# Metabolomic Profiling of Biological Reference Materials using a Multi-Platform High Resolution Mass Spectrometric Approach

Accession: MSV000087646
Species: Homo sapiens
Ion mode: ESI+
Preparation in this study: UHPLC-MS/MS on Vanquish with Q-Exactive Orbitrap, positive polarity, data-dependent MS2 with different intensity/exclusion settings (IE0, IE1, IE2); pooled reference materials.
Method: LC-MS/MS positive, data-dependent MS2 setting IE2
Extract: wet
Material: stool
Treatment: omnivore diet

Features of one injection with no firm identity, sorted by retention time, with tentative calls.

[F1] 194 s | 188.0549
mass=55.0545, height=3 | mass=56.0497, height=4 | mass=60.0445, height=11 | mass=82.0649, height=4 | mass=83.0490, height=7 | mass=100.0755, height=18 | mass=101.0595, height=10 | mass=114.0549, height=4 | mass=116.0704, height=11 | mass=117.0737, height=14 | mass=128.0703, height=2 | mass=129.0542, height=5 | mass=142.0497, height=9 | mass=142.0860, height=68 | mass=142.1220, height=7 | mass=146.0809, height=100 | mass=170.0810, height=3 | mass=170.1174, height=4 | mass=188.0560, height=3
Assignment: Tentative composition C7H10NO5+. Some main peaks are unassigned, so the spectrum may be mixed.

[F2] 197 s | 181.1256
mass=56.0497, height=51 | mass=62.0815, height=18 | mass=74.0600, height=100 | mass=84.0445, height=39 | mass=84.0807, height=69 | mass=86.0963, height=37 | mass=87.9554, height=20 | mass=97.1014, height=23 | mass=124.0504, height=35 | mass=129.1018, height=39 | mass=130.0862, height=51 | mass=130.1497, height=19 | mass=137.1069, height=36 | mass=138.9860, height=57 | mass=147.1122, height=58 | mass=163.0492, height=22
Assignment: No confident formula. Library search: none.

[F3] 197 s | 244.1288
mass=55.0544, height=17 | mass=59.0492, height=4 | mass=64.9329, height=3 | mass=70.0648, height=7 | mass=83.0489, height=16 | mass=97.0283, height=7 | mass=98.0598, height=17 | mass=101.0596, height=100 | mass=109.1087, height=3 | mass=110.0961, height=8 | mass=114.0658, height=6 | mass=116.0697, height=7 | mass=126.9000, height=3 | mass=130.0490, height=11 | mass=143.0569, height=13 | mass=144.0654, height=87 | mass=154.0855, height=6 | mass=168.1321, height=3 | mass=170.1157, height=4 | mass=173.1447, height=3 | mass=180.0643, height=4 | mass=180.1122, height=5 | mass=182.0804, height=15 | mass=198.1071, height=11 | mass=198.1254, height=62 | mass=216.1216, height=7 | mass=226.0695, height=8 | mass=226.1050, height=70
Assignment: Likely Pro-Gln, NC(=O)CCC(NC(=O)C1CCCN1)C(=O)O or a close isomer (C10H17N3O4, [M+H]+). This scan alone may not settle the call. Confidence 0.73.
Chance of each structure for C10H17N3O4 [M+H]+: Pro-Gln, NC(=O)CCC(NC(=O)C1CCCN1)C(=O)O (0.73) | something else (0.27)
Assigned peaks: m/z 55.0544 C4H7+ | m/z 59.0492 C3H7O+ | m/z 70.0648 C4H8N+ | m/z 83.0489 C5H7O+ | m/z 97.0283 C5H5O2+ | m/z 98.0598 C5H8NO+ | m/z 101.0596 C5H9O2+ | m/z 110.0961 C7H12N+ | m/z 114.0658 C4H8N3O+ | m/z 116.0697 C5H10NO2+ | m/z 130.0490 C5H8NO3+ | m/z 144.0654 C6H10NO3+ | m/z 154.0855 C8H12NO2+ | m/z 180.0643 C9H10NO3+ | m/z 180.1122 C9H14N3O+ | m/z 182.0804 C9H12NO3+

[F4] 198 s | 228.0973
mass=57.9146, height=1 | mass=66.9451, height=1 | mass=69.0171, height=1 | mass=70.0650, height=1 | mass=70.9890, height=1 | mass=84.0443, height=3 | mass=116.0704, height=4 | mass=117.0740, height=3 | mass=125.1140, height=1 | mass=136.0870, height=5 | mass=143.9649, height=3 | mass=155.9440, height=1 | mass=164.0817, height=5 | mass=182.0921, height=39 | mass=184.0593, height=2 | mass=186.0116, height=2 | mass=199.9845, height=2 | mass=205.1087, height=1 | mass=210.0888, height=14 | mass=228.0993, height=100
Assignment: Precursor loses CH2O2 to 182.0921, CH2O2 + H2O to 164.0817. By mass alone: 136.0870 C7H10N3+, 116.0704 C5H10NO2+, 84.0443 C4H6NO+. No confident formula. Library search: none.

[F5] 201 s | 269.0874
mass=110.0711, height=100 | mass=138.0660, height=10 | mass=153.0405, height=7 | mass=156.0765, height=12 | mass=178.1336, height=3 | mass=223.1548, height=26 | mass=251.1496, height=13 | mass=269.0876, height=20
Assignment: Ion C10H13N4O5+, likely [M+H]+ of C10H12N4O5; structure open. Confidence 0.86.
Assigned peaks: m/z 110.0711 C5H8N3+ | m/z 138.0660 C6H8N3O+ | m/z 153.0405 C5H5N4O2+ | m/z 156.0765 C6H10N3O2+ | m/z 269.0876 C10H13N4O5+ (precursor)

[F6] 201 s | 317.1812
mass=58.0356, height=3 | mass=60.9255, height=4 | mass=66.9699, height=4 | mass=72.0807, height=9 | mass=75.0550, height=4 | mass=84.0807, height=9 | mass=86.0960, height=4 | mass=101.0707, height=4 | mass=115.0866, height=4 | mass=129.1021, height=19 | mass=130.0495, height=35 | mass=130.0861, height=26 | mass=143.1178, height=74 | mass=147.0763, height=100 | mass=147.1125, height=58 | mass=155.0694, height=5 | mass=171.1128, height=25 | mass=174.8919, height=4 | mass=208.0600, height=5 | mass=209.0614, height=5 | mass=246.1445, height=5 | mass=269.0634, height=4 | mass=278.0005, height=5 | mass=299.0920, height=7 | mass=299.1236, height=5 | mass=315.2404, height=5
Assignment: Ion C13H25N4O5+, likely [M+H]+ of C13H24N4O5; structure open. Confidence 0.85.
Chance of each structure for C13H24N4O5 [M+H]+: Gly-Leu-Gln, CC(C)CC(NC(=O)CN)C(=O)NC(CCC(N)=O)C(=O)O (0.09) | Val-Ala-Gln, CC(NC(=O)C(N)C(C)C)C(=O)NC(CCC(N)=O)C(=O)O (0.08) | Ala-Val-Gln, CC(N)C(=O)NC(C(=O)NC(CCC(N)=O)C(=O)O)C(C)C (0.07) | Gly-Ile-Gln, CCC(C)C(NC(=O)CN)C(=O)NC(CCC(N)=O)C(=O)O (0.05) | something else (0.71)
Assigned peaks: m/z 72.0807 C4H10N+ | m/z 84.0807 C5H10N+ | m/z 86.0960 C5H12N+ | m/z 101.0707 C4H9N2O+ | m/z 115.0866 C5H11N2O+ | m/z 129.1021 C6H13N2O+ | m/z 130.0495 C5H8NO3+ | m/z 130.0861 C6H12NO2+ | m/z 143.1178 C7H15N2O+ | m/z 147.0763 C5H11N2O3+ | m/z 147.1125 C6H15N2O2+ | m/z 155.0694 C8H11O3+ | m/z 171.1128 C8H15N2O2+ | m/z 246.1445 C10H20N3O4+

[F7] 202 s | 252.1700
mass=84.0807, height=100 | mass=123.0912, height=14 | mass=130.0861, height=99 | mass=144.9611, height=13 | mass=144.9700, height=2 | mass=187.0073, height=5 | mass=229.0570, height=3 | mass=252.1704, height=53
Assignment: Ion C13H22N3O2+, likely [M]+ of C13H22N3O2; structure open. Confidence 0.89.
Chance of each structure for C13H22N3O2 [M]+: CN(C)c1cc[n+](CCCCC(N)C(=O)O)cc1 (in silico) (0.20) | something else (0.80)
Assigned peaks: m/z 84.0807 C5H10N+ | m/z 123.0912 C7H11N2+ | m/z 130.0861 C6H12NO2+ | m/z 252.1704 C13H22N3O2+ (precursor)

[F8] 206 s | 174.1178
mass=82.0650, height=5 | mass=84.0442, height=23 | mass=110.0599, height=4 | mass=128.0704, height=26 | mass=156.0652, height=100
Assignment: No confident formula. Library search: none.

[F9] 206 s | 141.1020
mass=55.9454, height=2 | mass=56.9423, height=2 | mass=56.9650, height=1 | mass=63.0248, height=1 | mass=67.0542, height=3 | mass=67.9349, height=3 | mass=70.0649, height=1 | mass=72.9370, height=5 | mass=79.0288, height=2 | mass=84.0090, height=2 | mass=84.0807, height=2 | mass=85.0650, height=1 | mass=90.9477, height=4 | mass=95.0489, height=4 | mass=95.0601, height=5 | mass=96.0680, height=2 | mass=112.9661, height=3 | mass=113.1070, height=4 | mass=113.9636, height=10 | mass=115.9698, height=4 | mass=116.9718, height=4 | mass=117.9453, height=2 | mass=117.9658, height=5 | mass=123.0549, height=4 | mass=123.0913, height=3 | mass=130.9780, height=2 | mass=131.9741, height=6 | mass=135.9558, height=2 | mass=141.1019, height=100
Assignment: Tentative composition C7H13N2O+.

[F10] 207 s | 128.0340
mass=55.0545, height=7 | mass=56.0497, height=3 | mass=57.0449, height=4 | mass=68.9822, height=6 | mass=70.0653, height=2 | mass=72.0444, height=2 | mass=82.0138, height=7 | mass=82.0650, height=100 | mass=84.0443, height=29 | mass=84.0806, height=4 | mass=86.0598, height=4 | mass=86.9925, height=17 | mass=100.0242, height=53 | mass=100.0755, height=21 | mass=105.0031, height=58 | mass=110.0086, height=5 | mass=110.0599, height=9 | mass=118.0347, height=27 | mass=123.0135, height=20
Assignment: Precursor loses CO2 to 84.0443. By mass alone: 84.0443 C4H6NO+. Commonly read as 84.0443 (glutamate or glutamine fragment), though other structures fit. No confident formula. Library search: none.

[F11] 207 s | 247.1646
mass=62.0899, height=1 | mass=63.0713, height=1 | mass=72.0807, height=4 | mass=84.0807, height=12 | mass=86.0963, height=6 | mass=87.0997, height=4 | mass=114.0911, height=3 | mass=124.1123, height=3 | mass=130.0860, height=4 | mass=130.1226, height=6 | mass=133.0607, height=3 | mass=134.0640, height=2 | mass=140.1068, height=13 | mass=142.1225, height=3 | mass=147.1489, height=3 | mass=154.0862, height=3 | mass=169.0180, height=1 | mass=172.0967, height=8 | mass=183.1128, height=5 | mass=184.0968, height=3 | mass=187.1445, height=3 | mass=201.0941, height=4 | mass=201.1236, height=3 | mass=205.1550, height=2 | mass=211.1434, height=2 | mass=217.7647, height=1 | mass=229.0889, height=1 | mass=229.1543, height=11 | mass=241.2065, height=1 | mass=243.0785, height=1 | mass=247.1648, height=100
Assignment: [M+H]+ of C11H22N2O4; a weak lead is CC(=O)NC(CCCCNCC(C)O)C(=O)O or something close to it. Confidence 0.57.
Assigned peaks: m/z 72.0807 C4H10N+ | m/z 84.0807 C5H10N+ | m/z 86.0963 C5H12N+ | m/z 114.0911 C6H12NO+ | m/z 124.1123 C8H14N+ | m/z 130.0860 C6H12NO2+ | m/z 130.1226 C7H16NO+ | m/z 133.0607 C4H9N2O3+ | m/z 140.1068 C8H14NO+ | m/z 142.1225 C8H16NO+ | m/z 147.1489 C7H19N2O+ | m/z 154.0862 C8H12NO2+ | m/z 172.0967 C8H14NO3+ | m/z 183.1128 C9H15N2O2+ | m/z 184.0968 C9H14NO3+ | m/z 187.1445 C9H19N2O2+ | m/z 201.1236 C9H17N2O3+ | m/z 205.1550 C9H21N2O3+ | m/z 211.1434 C11H19N2O2+ | m/z 229.1543 C11H21N2O3+ | m/z 247.1648 C11H23N2O4+ (precursor)

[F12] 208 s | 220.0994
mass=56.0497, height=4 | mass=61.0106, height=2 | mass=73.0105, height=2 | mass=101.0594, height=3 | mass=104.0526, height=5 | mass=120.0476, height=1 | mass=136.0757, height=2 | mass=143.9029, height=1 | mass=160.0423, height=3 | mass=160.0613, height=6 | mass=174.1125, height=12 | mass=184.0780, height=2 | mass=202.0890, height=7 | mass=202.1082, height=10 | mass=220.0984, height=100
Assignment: Ion C9H18NO3S+, likely [M+H]+ of C9H17NO3S; structure open. Confidence 0.79.
Assigned peaks: m/z 56.0497 C3H6N+ | m/z 61.0106 C2H5S+ | m/z 73.0105 C3H5S+ | m/z 101.0594 C5H9O2+ | m/z 104.0526 C4H10NS+ | m/z 120.0476 C4H10NOS+ | m/z 136.0757 C8H10NO+ | m/z 160.0423 C6H10NO2S+ | m/z 174.1125 C8H16NO3+ | m/z 184.0780 C9H14NOS+ | m/z 202.0890 C9H16NO2S+ | m/z 220.0984 C9H18NO3S+ (precursor)

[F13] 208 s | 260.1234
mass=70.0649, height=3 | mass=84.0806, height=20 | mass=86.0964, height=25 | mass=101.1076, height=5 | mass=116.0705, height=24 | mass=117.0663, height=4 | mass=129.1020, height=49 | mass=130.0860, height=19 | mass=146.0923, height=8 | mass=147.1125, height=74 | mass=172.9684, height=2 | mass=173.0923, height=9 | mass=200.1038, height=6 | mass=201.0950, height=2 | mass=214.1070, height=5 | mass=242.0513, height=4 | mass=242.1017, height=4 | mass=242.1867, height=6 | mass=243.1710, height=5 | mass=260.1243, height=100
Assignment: Ion C10H18N3O5+, likely [M+H]+ of C10H17N3O5; structure open. This scan alone may not settle the call. Confidence 0.71.
Assigned peaks: m/z 84.0806 C5H10N+ | m/z 86.0964 C5H12N+ | m/z 101.1076 C5H13N2+ | m/z 116.0705 C5H10NO2+ | m/z 117.0663 C4H9N2O2+ | m/z 129.1020 C6H13N2O+ | m/z 130.0860 C6H12NO2+ | m/z 146.0923 C5H12N3O2+ | m/z 147.1125 C6H15N2O2+ | m/z 173.0923 C7H13N2O3+ | m/z 260.1243 C10H18N3O5+ (precursor)

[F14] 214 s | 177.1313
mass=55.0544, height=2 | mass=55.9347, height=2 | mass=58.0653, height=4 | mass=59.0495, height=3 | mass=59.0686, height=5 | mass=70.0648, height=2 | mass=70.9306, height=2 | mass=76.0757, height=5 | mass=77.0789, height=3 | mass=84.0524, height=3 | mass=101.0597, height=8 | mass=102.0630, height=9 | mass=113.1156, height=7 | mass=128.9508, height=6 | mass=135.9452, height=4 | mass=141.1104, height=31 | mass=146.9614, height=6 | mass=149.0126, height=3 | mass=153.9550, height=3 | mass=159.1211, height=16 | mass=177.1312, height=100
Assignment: Ion formula C8H18NO3+; adduct and structure open. What was isolated is the M+1 isotope of that ion.

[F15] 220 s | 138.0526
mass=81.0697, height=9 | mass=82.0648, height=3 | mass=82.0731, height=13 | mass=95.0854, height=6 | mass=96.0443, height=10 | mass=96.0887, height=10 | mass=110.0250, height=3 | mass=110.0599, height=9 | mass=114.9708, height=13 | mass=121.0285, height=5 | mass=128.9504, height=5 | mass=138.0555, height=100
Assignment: By mass alone: 96.0443 C5H6NO+, 82.0648 C5H8N+. No confident formula. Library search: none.

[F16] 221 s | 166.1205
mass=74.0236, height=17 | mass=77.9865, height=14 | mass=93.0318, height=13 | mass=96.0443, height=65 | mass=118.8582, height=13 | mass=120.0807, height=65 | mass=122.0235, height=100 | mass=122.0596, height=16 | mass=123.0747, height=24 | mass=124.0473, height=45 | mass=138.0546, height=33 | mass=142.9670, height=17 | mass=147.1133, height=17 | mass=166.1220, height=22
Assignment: By mass alone: 122.0596 C7H8NO+, 120.0807 C8H10N+. Commonly read as 120.0807 (phenylalanine immonium), though other structures fit. No confident formula. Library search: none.
